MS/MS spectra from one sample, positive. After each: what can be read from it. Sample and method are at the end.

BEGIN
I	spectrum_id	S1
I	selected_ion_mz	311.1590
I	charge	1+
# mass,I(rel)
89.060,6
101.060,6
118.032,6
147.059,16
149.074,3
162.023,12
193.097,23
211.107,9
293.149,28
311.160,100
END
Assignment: Ion C15H23N2O5+, likely [M+H]+ of C15H22N2O5; structure open. A better scan would help confirm this. RT = 2.3 min

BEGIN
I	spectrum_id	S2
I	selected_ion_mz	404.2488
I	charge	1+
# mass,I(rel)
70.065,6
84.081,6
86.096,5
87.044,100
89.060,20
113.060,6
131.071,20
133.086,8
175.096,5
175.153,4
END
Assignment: Tentative composition C16H38NO10+. This ion alone may not settle the call. RT = 2.3 min

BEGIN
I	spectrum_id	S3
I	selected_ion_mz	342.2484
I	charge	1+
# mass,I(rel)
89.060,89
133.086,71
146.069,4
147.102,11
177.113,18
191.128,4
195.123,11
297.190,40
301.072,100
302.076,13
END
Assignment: Ion C15H36NO7+, likely [M+NH4]+ of C15H32O7; structure open. A better scan would help confirm this. RT = 2.3 min.
Candidates for C15H32O7 [M+NH4]+, with the chance of each: CC(C)OCCOCCOCCOCCOCCOCCO 10%; CCCOCCOCCOCCOCCOCCOCCO 3%; other 87%

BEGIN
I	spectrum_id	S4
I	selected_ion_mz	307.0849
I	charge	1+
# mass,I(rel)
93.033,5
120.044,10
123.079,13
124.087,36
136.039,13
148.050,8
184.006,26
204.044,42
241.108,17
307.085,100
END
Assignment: Main product ions: 241.108 C13H13N4O+, 204.044 C6H10N3O3S+, 184.006 C7H6NO3S+, 124.087 C6H10N3+. [M+H]+ of C13H14N4O3S, probably Cc1cc(C)nc(NS(=O)(=O)c2ccc(NC=O)cc2)n1. Likely class: Benzene and substituted derivatives. RT = 2.4 min.
Candidates for C13H14N4O3S [M+H]+, with the chance of each: Cc1cc(C)nc(NS(=O)(=O)c2ccc(NC=O)cc2)n1 73%; other 27%

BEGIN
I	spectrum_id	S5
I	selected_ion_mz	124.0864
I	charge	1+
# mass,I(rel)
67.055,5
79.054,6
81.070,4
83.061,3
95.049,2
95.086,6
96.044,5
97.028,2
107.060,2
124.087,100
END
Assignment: Peaks explained: 83.061 C4H7N2+, 67.055 C5H7+. Tentative composition C6H10N3+. RT = 2.4 min

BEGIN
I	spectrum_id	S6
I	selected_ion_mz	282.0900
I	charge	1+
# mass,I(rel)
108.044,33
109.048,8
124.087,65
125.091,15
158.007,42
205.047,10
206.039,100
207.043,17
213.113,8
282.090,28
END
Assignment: Low-mass fragments fit 124.087 C6H10N3+, 108.044 C6H6NO+. RT = 2.4 min

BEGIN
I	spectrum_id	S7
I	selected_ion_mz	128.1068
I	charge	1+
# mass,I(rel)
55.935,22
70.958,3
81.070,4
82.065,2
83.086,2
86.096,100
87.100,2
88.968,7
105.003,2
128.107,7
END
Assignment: Ion C7H14NO+, likely [M+H]+ of C7H13NO; structure open. RT = 2.4 min.
Candidates for C7H13NO [M+H]+, with the chance of each: 1-acetylpiperidine, CC(=O)N1CCCCC1 42%; N-[(E)-pent-1-enyl]acetamide, CCCC=CNC(C)=O 17%; N-[(E)-pent-2-en-2-yl]acetamide, CCC=C(C)NC(C)=O 6%; N-[(E)-pent-2-en-3-yl]acetamide, CC=C(CC)NC(C)=O 4%; other 31%

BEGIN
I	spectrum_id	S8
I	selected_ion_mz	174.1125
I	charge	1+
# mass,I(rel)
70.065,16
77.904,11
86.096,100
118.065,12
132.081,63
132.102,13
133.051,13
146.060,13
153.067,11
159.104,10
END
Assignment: Ion formula C8H16NO3+; adduct and structure open. A better scan would help confirm this. RT = 2.4 min

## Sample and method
Organism: Homo sapiens
Mass spectrometer: Q Exactive
Sample: material: saliva; time: 10:00 h; extract: 80% methanol
Data set: SEED - Saliva Dataset
Keywords: saliva, human, SEED
